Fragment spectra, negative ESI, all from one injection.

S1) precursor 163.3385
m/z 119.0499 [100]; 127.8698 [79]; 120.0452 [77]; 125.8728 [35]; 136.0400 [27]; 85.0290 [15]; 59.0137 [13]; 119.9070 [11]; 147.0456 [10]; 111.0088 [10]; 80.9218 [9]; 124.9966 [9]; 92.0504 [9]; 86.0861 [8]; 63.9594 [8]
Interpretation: No annotation. tR 14.4 min. CE 35.

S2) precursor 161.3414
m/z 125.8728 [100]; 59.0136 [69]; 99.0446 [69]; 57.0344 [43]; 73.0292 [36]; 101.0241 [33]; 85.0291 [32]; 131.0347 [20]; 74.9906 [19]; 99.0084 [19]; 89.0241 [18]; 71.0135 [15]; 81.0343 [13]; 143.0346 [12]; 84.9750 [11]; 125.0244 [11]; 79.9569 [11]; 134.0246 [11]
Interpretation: No confident match or formula. tR 14.4 min. CE 35.

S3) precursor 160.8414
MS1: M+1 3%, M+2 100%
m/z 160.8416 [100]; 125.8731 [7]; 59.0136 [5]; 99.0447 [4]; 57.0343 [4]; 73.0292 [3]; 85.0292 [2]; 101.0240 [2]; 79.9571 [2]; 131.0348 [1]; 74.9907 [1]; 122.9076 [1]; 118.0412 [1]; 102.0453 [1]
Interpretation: No confident match or formula. tR 14.2 min. CE 35.

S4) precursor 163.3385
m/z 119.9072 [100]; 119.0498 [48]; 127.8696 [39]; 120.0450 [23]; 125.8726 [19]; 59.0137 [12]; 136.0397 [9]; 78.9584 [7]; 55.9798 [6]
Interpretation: Unassigned. tR 14.3 min. CE 35.

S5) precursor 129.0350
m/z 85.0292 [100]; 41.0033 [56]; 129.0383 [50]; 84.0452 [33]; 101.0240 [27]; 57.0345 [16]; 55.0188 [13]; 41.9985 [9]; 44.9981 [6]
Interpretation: Not annotated. tR 14.3 min. CE 35.

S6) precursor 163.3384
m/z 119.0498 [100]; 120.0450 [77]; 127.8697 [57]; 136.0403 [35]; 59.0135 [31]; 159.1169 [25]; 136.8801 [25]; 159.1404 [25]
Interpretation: Unknown. tR 14.2 min. CE 35.

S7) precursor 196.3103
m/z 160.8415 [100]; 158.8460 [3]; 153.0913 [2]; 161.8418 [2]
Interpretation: Likely inorganic or metal-containing ion. tR 14.3 min. CE 35.

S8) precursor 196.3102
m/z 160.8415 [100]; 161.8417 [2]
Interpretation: Likely inorganic or metal-containing ion. tR 14.2 min. CE 35.

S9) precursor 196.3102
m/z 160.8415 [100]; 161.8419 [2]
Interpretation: Likely inorganic or metal-containing ion. tR 14.3 min. CE 35.

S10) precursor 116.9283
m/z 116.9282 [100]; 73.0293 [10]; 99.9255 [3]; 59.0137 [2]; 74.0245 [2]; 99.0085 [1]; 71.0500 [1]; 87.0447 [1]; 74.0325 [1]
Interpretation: Unknown. tR 14.3 min. CE 35.

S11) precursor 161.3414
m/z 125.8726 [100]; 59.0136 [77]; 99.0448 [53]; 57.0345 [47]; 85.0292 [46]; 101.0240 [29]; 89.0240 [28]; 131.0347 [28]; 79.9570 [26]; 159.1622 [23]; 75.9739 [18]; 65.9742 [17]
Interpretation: Not annotated. tR 14.2 min. CE 35.

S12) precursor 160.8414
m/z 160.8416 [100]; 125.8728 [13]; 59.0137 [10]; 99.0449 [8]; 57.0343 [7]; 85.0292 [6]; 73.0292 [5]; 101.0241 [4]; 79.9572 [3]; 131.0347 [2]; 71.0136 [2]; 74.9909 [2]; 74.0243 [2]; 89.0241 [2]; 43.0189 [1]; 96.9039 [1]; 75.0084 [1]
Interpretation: Unknown. tR 14.3 min. CE 35.

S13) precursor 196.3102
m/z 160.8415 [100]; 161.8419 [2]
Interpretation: Likely inorganic or metal-containing ion. tR 14.3 min. CE 35.

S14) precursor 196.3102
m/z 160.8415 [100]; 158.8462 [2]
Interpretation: Likely inorganic or metal-containing ion. tR 14.2 min. CE 35.

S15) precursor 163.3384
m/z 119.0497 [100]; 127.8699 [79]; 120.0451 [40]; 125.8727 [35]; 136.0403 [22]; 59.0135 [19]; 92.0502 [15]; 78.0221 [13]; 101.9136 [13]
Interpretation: No confident match or formula. tR 14.2 min. CE 35.

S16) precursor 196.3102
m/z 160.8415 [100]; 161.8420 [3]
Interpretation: Likely inorganic or metal-containing ion. tR 14.2 min. CE 35.

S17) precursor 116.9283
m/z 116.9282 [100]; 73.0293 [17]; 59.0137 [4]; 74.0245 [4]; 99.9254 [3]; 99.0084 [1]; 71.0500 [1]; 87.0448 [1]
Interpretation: No confident match or formula. tR 14.3 min. CE 35.

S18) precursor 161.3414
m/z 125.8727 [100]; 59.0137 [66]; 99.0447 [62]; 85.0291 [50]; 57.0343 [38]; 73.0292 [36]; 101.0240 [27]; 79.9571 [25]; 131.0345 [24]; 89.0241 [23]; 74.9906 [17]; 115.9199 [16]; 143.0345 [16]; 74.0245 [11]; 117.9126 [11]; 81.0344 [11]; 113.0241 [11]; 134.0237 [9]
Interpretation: Unassigned. tR 14.3 min. CE 35.

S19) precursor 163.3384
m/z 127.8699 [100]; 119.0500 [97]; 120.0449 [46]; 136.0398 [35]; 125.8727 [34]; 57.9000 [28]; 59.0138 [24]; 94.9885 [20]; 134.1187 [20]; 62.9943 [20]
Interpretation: Unassigned. tR 14.2 min. CE 35.

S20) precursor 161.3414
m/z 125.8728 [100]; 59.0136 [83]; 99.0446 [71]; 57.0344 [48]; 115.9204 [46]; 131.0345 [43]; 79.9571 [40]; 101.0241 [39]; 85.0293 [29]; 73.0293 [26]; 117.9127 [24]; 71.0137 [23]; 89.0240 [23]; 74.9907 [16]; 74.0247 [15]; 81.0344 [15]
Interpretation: Unknown. tR 14.3 min. CE 35.

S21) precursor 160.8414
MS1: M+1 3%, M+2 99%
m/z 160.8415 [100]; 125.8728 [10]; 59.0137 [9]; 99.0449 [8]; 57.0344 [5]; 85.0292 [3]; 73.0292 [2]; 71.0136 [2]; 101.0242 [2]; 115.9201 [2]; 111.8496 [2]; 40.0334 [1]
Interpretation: Not annotated. tR 14.3 min. CE 35.

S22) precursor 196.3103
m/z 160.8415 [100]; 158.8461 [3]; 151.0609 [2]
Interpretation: Likely inorganic or metal-containing ion. tR 14.3 min. CE 35.

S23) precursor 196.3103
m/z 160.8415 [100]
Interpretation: Likely inorganic or metal-containing ion. tR 14.3 min. CE 35.

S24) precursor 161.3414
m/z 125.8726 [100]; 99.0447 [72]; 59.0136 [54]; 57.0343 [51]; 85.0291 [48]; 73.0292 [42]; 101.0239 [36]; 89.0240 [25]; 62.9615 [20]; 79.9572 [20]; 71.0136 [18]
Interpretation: Unknown. tR 14.2 min. CE 35.

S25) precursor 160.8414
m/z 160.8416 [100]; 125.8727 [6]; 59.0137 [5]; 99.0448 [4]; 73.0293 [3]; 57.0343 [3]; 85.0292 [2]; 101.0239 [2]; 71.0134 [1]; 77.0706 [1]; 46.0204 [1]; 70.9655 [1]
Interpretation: Unknown. tR 14.2 min. CE 35.

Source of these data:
Instrument: Thermo Orbitrap Exploris 480
This injection: run type: pooled QC; sample source: Solvent Mixture; material: Urine; chromatography: Reversed phase; ACQUITY UPLC HSS C18 (100 x 2.1mm,1.8um)
Study: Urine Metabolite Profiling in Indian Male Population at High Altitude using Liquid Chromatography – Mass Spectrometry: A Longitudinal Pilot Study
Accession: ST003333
